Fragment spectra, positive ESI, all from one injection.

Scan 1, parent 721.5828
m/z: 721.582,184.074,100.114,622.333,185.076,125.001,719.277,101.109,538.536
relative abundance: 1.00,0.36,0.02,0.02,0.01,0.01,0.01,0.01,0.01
assignment: precursor,C5H15NO4P+,-,-,-,-,-,-,-
Annotation: Ion C39H82N2O7P+, likely [M+H]+ of C39H81N2O7P; structure open. Elutes at 5.5 min.

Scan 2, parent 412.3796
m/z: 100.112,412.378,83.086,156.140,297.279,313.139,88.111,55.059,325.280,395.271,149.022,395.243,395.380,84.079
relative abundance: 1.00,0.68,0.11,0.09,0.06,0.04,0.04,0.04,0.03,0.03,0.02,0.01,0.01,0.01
assignment: C6H14N+,precursor,C6H11+,-,C19H37O2+,-,-,-,-,-,-,-,-,-
Annotation: Ion C25H50NO3+, likely [M+H]+ of C25H49NO3; structure open. A better scan would help confirm this. Elutes at 5.5 min.
Chance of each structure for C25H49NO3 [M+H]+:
0.37 2-(octadecanoylamino)heptanoic acid, CCCCCCCCCCCCCCCCCC(=O)NC(CCCCC)C(=O)O
0.63 not listed

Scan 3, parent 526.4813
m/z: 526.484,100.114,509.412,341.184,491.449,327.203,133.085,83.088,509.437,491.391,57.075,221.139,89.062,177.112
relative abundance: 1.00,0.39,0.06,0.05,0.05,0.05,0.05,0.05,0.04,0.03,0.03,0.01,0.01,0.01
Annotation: Ion formula C32H64NO4+; adduct and structure open. A better scan would help confirm this. Elutes at 5.5 min.

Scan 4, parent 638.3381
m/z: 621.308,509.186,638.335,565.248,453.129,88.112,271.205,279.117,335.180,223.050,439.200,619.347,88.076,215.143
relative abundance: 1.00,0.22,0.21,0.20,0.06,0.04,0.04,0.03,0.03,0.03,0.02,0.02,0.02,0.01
assignment: C33H51O7P2+,C25H35O7P2+,precursor,C29H43O7P2+,-,-,-,-,-,-,-,-,-,-
Annotation: Tentative composition C33H54NO7P2+. Elutes at 5.5 min.
Chance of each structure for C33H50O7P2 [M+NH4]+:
0.39 CC(C)(C)c1ccc(OP2OCC3(CO2)COP(=O)(Oc2ccc(C(C)(C)C)cc2C(C)(C)C)OC3)c(C(C)(C)C)c1
0.61 not listed

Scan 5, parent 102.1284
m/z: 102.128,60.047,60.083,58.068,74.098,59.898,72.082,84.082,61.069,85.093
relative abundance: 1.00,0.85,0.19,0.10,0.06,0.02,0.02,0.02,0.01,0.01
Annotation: Tentative composition C6H16N+. Elutes at 5.6 min.

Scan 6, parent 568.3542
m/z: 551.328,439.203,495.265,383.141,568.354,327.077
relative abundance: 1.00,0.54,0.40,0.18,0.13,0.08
assignment: C34H48O4P+,C26H32O4P+,C30H40O4P+,C22H24O4P+,precursor,C18H16O4P+
Annotation: Ion C34H51NO4P+, likely [M+NH4]+ of C34H47O4P; structure open. Elutes at 5.6 min.
Chance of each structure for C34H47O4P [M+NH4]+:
0.22 bis(2,4-ditert-butylphenyl) phenyl phosphate, CC(C)(C)c1ccc(OP(=O)(Oc2ccccc2)Oc2ccc(C(C)(C)C)cc2C(C)(C)C)c(C(C)(C)C)c1
0.12 CC(C)(C)c1ccc(OP(=O)(Oc2ccc(C(C)(C)C)cc2)Oc2ccc(C(C)(C)C)cc2C(C)(C)C)cc1 (in silico)
0.66 not listed

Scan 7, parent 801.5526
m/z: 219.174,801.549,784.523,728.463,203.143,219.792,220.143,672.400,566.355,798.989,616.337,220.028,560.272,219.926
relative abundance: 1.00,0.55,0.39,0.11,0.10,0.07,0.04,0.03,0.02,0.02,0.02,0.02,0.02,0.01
assignment: -,precursor,C48H70N3O6+,C44H62N3O6+,C14H19O+,-,-,-,-,-,-,-,-,-
Annotation: Tentatively Irganox 3114, CC(C)(C)c1cc(Cn2c(=O)n(Cc3cc(C(C)(C)C)c(O)c(C(C)(C)C)c3)c(=O)n(Cc3cc(C(C)(C)C)c(O)c(C(C)(C)C)c3)c2=O)cc(C(C)(C)C)c1O (C48H69N3O6, [M+NH4]+). Likely class: Benzene and substituted derivatives. Elutes at 5.6 min.
Chance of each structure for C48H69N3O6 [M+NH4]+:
0.66 Irganox 3114, CC(C)(C)c1cc(Cn2c(=O)n(Cc3cc(C(C)(C)C)c(O)c(C(C)(C)C)c3)c(=O)n(Cc3cc(C(C)(C)C)c(O)c(C(C)(C)C)c3)c2=O)cc(C(C)(C)C)c1O
0.34 not listed

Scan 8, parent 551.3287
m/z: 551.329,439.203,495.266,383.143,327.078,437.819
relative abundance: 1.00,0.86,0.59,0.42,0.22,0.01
assignment: precursor,C26H32O4P+,C30H40O4P+,C22H24O4P+,C18H16O4P+,-
Annotation: Tentatively bis(2,4-ditert-butylphenyl) phenyl phosphate, CC(C)(C)c1ccc(OP(=O)(Oc2ccccc2)Oc2ccc(C(C)(C)C)cc2C(C)(C)C)c(C(C)(C)C)c1 (C34H47O4P, [M+H]+). Likely class: Organic phosphoric acids and derivatives. Elutes at 5.6 min.
Chance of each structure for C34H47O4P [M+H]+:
0.55 bis(2,4-ditert-butylphenyl) phenyl phosphate, CC(C)(C)c1ccc(OP(=O)(Oc2ccccc2)Oc2ccc(C(C)(C)C)cc2C(C)(C)C)c(C(C)(C)C)c1
0.45 not listed

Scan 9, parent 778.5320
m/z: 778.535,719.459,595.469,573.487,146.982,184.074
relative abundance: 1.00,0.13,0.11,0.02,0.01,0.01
assignment: precursor,C39H69NaO8P+,-,-,C2H5NaO4P+,-
Annotation: Tentative composition C42H78NNaO8P+. Likely class: Glycerophospholipids. Elutes at 5.7 min.

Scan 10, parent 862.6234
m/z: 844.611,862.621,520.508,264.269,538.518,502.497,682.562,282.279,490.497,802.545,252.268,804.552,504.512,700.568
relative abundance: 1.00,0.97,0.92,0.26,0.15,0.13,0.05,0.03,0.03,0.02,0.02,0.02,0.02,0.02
assignment: C46H86NO12+,precursor,C34H66NO2+,C18H34N+,C34H68NO3+,C34H64NO+,C40H76NO7+,-,-,-,-,-,-,-
Annotation: A weak lead: Hex2Cer 34:1;O2, C46H87NO13, [M+H]+. Elutes at 5.9 min.

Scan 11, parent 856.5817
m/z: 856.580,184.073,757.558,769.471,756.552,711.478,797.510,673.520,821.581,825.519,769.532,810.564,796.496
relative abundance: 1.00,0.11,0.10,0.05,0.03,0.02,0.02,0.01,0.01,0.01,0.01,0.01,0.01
assignment: precursor,C5H15NO4P+,-,-,-,C43H68O6P+,C47H74O8P+,-,-,-,-,-,-
Annotation: Tentative composition C50H83NO8P+. Elutes at 6.0 min.

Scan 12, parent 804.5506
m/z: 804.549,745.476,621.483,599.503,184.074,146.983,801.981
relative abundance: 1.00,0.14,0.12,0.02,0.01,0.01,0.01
assignment: precursor,C41H71NaO8P+,-,-,-,C2H5NaO4P+,-
Annotation: Ion C44H80NNaO8P+, likely [M+Na]+ of C44H80NO8P; structure open. Elutes at 6.0 min.

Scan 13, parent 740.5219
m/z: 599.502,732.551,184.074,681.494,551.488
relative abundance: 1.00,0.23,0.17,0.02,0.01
assignment: C39H67O4+,-,C5H15NO4P+,-,-
Annotation: Tentative composition C41H75NO8P+. Likely class: Glycerophospholipids. Elutes at 6.0 min.

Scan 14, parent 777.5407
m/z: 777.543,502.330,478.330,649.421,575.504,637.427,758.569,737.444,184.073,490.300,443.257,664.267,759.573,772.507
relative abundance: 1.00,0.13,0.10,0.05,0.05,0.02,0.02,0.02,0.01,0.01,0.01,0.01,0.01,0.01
assignment: precursor,C26H49NO6P+,C24H49NO6P+,-,-,-,-,-,C5H15NO4P+,-,C23H40O6P+,-,-,-
Annotation: A weak lead: PS 34:2, C40H74NO10P, [M+NH4]+. A better scan would help confirm this. Elutes at 6.3 min.

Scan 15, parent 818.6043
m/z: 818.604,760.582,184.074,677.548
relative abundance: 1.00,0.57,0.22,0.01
assignment: precursor,C46H81O6P+•,C5H15NO4P+,-
Annotation: A weak lead: PC O-40:7, C48H84NO7P, [M+H]+. Elutes at 6.6 min.

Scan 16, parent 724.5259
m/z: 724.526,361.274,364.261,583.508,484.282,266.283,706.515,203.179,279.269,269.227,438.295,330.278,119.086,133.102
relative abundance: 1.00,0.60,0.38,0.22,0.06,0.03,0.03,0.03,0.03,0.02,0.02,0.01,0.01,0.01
assignment: precursor,C23H37O3+,C18H39NO4P+,C39H67O3+,C25H43NO6P+,C18H36N+,C41H73NO6P+,C15H23+,C19H35O+,-,-,-,-,-
Annotation: A weak lead: PE O-36:5, C41H74NO7P, [M+H]+. Elutes at 6.7 min.

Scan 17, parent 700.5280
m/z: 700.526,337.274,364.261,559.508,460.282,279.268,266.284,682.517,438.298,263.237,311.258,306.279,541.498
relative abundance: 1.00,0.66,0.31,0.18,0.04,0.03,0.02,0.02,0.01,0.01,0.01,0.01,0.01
assignment: precursor,C21H37O3+,C18H39NO4P+,C37H67O3+,C23H43NO6P+,C19H35O+,-,-,-,-,-,-,-
Annotation: A weak lead: PE O-34:3, C39H74NO7P, [M+H]+. Elutes at 6.7 min.

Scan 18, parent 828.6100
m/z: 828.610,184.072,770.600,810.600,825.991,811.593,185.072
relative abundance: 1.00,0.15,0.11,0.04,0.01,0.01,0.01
assignment: precursor,C5H15NO4P+,-,C46H85NO8P+,-,-,-
Annotation: A weak lead: PC 38:3;O, C46H86NO9P, [M+H]+. Elutes at 6.8 min.

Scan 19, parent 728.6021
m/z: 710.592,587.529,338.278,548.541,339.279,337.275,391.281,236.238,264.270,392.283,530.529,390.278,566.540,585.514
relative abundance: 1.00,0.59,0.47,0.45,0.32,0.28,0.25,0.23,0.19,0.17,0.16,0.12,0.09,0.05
assignment: C42H80NO7+,C35H71O6+,-,C36H70NO2+,-,C21H37O3+,-,C16H30N+,C18H34N+,C23H38NO4+,C36H68NO+,-,-,C35H69O6+
Annotation: Ion C42H82NO8+, likely [M+H]+ of C42H81NO8; structure open. Elutes at 6.8 min.

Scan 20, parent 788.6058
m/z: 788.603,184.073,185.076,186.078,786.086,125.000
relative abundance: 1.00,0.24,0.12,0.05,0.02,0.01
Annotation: Ion formula C44H85NO8P+; adduct and structure open. Likely class: Glycerophospholipids. The selected precursor is its M+2 isotope peak. Elutes at 6.8 min.

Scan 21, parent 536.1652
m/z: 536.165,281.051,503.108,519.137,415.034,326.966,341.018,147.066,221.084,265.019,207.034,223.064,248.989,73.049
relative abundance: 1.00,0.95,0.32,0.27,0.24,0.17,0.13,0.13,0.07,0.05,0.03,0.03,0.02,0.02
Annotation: Reads as siloxane background ion. Elutes at 6.8 min.

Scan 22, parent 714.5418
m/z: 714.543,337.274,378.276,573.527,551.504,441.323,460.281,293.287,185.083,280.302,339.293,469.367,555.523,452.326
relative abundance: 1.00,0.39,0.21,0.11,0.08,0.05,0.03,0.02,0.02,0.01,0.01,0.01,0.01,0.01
assignment: precursor,C21H37O3+,C19H41NO4P+,C38H69O3+,C35H67O4+,-,C23H43NO6P+,C20H37O+,-,-,-,-,-,-
Annotation: Tentative composition C40H77NO7P+. Elutes at 7.0 min.

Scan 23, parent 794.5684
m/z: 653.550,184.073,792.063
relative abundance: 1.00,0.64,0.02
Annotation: Tentative composition C45H81NO8P+. Elutes at 7.0 min.

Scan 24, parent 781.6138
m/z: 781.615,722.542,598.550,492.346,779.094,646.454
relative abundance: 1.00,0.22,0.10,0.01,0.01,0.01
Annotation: Ion formula C43H87N2NaO6P+; adduct and structure open. Elutes at 7.1 min.

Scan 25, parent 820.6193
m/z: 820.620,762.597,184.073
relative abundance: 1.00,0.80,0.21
assignment: precursor,C46H83O6P+•,C5H15NO4P+
Annotation: Likely the lipid PC O-40:6 (C48H86NO7P, [M+H]+). Elutes at 7.1 min.

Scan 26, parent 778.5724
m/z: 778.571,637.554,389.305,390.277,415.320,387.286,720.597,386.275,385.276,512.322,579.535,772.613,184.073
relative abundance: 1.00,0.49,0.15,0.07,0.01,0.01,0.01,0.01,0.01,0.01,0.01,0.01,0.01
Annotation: Ion formula C45H81NO7P+; adduct and structure open. Elutes at 7.2 min.

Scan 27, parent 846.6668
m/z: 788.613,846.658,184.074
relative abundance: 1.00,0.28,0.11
assignment: C44H87NO8P+,-,C5H15NO4P+
Annotation: Tentative composition C46H93N3O8P+. Another ion of the same compound would help confirm this. Elutes at 7.3 min.

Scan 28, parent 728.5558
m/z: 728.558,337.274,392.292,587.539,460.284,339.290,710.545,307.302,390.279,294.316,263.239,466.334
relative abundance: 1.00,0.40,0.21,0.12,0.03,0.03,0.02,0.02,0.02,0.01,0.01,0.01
assignment: precursor,C21H37O3+,C20H43NO4P+,C39H71O3+,C23H43NO6P+,C21H39O3+,C41H77NO6P+,C21H39O+,-,-,-,-
Annotation: A weak lead: PE O-36:3, C41H78NO7P, [M+H]+. Elutes at 7.3 min.

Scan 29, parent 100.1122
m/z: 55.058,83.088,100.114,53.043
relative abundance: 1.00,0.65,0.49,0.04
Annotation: Ion formula C6H14N+; adduct and structure open. May be an in-source fragment. Elutes at 7.4 min.

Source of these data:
Sample origin: Homo sapiens
Study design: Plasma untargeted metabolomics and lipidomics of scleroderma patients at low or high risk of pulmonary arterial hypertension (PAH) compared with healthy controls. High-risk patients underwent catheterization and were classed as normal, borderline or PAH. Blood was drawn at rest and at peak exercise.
Run details: treatment: rest; material: plasma; clinical group: scleroderma with PAH; method: reversed-phase LC-MS, positive mode, QTOF
Study: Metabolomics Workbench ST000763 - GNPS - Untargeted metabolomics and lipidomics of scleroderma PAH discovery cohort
